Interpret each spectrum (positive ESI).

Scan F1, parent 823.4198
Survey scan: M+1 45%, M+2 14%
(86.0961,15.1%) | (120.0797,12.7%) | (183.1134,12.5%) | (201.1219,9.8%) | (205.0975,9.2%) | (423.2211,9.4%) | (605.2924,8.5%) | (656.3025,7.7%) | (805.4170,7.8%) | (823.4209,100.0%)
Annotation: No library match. No formula scored well. Retention time: 3.8 min. CE 15.

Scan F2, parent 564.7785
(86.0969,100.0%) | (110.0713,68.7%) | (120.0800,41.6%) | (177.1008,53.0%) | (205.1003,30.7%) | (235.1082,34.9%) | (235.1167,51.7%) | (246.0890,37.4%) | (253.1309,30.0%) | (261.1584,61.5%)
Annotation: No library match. No formula scored well. The spectrum may be mixed. Retention time: 3.9 min. CE 15.

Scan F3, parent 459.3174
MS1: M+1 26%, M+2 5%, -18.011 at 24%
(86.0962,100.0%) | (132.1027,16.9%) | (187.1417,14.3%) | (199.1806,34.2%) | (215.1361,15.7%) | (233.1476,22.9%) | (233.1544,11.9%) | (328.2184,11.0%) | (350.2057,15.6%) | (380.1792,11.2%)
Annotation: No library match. No formula scored well. Retention time: 4.0 min. CE 15.

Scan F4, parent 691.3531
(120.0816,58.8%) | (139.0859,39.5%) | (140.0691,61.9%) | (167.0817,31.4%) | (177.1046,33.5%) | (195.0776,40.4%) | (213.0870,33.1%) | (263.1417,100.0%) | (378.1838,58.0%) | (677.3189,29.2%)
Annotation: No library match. No formula scored well. The spectrum may be mixed. Retention time: 4.0 min. CE 15.

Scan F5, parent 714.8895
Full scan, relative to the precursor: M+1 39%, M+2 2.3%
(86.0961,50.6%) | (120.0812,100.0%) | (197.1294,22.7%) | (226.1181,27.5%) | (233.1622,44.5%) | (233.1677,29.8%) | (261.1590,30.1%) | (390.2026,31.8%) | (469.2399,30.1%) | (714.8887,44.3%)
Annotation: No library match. No formula scored well. Retention time: 4.0 min. CE 15.

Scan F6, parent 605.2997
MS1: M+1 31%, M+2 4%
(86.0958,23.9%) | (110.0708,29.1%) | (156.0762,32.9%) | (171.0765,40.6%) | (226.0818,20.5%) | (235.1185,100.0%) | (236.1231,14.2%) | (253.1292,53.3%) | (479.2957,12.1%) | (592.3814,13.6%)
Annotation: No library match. No formula scored well. Retention time: 4.1 min. CE 15.

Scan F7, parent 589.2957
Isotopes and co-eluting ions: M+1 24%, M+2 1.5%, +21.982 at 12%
(84.0449,100.0%) <C4H6NO+> | (86.0958,59.4%) <C5H12N+> | (120.0791,73.3%) | (130.0659,81.2%) <C9H8N+> | (159.0922,71.3%) <C10H11N2+> | (187.1065,60.4%) | (243.1374,53.5%) | (375.2105,74.6%) | (445.1773,64.4%) <C15H25N8O8+> | (523.2415,62.4%)
Annotation: Ion formula probably C23H41N8O10+. The call may need more than this one scan. Retention time: 4.1 min. CE 15.

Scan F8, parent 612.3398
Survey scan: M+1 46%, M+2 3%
(72.0793,16.3%) <C4H10N+> | (86.0966,15.3%) <C5H12N+> | (119.0484,13.1%) <C8H7O+> | (120.0807,100.0%) <C8H10N+> | (136.0748,67.2%) <C8H10NO+> | (219.1484,65.9%) <C13H19N2O+> | (247.1428,44.9%) | (249.1577,25.7%) | (277.1550,13.3%) <C15H21N2O3+> | (410.2085,13.7%) <C23H28N3O4+>
Annotation: Ion C32H46N5O7+, likely [M+H]+ of C32H45N5O7; structure open. Retention time: 4.1 min. CE 15.
Possible structures for C32H45N5O7 [M+H]+ (probability): CC(C)CC(NC(=O)C(Cc1ccccc1)NC(=O)CNC(=O)C(CC(C)C)NC(=O)C(N)Cc1ccc(O)cc1)C(=O)O 0.12; CC(C)CC(NC(=O)C(Cc1ccc(O)cc1)NC(=O)C(C)NC(=O)C(Cc1ccccc1)NC(=O)C(N)C(C)C)C(=O)O (in silico) 0.03; something else 0.85

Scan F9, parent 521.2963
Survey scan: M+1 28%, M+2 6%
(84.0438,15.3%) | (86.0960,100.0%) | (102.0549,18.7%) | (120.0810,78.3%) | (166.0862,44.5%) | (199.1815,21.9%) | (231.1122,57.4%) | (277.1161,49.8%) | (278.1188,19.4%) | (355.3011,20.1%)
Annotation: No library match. No formula scored well. Retention time: 4.2 min. CE 15.

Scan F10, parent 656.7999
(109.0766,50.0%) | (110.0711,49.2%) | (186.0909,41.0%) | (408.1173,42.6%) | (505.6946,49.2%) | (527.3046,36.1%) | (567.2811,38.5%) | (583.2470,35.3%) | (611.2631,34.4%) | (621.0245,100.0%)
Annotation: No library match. No formula scored well. The spectrum may be mixed. Retention time: 4.2 min. CE 15.

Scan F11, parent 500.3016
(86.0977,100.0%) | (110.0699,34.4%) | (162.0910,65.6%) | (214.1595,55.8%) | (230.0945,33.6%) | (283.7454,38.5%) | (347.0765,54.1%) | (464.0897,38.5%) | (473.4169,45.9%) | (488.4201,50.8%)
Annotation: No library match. No formula scored well. The spectrum may be mixed. Retention time: 4.3 min. CE 15.

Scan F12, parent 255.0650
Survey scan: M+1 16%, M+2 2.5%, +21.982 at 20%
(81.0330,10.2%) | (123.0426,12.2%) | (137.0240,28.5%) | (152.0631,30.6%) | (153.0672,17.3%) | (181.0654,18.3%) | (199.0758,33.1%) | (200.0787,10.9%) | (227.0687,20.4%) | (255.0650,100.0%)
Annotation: Ion formula C15H11O4+; adduct and structure open. Retention time: 4.3 min. CE 15.

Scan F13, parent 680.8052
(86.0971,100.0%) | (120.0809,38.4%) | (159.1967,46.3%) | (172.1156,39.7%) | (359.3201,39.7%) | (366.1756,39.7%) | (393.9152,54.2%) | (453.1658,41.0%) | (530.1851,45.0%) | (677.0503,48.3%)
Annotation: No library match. No formula scored well. The spectrum may be mixed. Retention time: 4.3 min. CE 15.

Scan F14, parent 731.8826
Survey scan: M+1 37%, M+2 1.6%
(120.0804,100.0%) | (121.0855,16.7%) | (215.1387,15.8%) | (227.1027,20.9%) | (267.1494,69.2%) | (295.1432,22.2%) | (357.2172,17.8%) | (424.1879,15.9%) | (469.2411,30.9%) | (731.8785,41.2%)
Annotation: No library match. No formula scored well. Retention time: 4.4 min. CE 15.

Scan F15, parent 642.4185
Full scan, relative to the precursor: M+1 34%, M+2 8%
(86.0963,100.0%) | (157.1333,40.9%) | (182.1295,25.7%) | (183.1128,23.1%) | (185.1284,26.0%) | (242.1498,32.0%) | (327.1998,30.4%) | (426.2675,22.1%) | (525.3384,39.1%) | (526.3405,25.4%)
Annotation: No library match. No formula scored well. Retention time: 4.4 min. CE 15.

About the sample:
Instrument: Waters SYNAPT G2-S
